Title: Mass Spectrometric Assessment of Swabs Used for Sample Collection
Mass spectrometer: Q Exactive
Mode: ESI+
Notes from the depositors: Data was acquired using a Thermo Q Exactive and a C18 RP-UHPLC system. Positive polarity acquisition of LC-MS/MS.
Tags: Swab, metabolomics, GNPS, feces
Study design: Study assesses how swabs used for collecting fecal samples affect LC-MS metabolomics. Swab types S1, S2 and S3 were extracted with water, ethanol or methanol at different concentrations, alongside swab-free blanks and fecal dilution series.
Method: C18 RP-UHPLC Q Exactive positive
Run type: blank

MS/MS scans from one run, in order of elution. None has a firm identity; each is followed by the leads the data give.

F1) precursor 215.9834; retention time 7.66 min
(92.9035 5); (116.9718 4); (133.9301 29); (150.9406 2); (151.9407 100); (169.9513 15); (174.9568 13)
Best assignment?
Reads as inorganic or metal-containing ion.

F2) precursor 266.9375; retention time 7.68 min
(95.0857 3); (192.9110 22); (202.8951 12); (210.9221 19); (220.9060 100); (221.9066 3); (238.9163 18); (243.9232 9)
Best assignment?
Reads as inorganic or metal-containing ion.

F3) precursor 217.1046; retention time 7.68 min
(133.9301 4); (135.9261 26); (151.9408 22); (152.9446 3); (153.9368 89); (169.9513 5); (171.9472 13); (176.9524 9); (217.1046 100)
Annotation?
Reads as inorganic or metal-containing ion.

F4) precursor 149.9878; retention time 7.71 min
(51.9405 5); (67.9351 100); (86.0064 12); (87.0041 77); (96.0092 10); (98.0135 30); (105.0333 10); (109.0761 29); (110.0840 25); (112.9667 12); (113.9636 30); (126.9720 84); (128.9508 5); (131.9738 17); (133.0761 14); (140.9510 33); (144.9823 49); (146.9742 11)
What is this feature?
No formula scored well. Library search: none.

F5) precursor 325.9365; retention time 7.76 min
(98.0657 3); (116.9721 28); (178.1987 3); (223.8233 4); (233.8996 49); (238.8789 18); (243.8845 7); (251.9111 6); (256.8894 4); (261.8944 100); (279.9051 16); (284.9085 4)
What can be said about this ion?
Reads as inorganic or metal-containing ion.

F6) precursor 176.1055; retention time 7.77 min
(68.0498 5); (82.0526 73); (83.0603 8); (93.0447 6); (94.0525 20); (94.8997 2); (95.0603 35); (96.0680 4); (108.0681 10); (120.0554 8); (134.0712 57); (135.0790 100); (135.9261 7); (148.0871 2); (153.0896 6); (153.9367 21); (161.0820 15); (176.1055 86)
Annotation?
No formula scored well. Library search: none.

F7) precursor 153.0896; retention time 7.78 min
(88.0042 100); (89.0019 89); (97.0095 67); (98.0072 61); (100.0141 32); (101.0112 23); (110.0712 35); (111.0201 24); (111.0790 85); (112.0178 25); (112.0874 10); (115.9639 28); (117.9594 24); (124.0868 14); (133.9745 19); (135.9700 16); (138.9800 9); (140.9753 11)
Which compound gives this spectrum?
Losses from the precursor: C2H2O to 111.0790. No formula scored well. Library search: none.

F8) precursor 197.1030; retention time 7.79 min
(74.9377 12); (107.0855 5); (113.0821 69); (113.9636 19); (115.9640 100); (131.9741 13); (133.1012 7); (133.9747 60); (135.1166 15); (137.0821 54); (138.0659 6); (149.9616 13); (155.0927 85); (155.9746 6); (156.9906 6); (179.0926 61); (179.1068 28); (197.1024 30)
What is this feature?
Likely formula C8H12N4O2 ([M+H]+, ion C8H13N4O2+). Likely class: Organonitrogen compounds.
Peaks:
  m/z 113.0821 C4H9N4+ (C4H4O2 lost)
  m/z 137.0821 C6H9N4+ (C2H4O2 lost)
  m/z 138.0659 C6H8N3O+ (C2H5NO lost)
  m/z 155.0927 C6H11N4O+ (C2H2O lost)
  m/z 179.0926 C8H11N4O+ (H2O lost)
  m/z 197.1024 precursor

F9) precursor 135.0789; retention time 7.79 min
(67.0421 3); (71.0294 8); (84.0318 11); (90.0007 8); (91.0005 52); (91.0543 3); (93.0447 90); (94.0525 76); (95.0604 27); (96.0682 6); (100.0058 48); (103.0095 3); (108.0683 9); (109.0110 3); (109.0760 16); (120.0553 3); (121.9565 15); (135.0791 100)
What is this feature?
Losses from the precursor: HCN to 108.0683. No formula scored well. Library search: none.

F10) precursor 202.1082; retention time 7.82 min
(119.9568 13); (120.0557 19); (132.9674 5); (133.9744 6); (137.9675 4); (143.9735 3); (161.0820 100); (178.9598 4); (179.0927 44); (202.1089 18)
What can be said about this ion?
The ion is C10H12N5+. A better scan would help confirm this.
Peaks:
  m/z 120.0557 C6H6N3+ (C4H6N2 lost)
  m/z 161.0820 C8H9N4+ (C2H3N lost)
  m/z 202.1089 precursor

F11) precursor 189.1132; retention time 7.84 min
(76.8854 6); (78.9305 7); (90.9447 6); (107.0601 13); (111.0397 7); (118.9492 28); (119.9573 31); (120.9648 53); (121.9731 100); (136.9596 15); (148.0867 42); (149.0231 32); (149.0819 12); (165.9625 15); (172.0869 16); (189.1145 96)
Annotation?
Reads as inorganic or metal-containing ion. A better scan would help confirm this.

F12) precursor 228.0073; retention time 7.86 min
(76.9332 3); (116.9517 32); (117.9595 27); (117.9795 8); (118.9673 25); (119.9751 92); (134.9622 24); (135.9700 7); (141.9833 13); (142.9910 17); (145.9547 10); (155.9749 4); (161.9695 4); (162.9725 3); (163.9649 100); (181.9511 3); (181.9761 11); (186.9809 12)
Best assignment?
Reads as inorganic or metal-containing ion.

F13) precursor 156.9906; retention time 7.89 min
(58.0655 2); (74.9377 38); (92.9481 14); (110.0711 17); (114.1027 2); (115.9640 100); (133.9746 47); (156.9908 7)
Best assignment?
Reads as inorganic or metal-containing ion.

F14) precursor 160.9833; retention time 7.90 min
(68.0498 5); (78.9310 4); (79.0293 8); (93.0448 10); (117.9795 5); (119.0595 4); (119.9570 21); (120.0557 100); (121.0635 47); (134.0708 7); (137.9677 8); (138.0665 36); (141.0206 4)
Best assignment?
No formula scored well. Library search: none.

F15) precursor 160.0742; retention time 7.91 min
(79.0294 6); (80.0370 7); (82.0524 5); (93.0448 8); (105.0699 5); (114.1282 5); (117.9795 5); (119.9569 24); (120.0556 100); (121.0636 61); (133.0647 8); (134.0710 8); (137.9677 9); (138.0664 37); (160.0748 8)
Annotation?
No formula scored well. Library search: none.
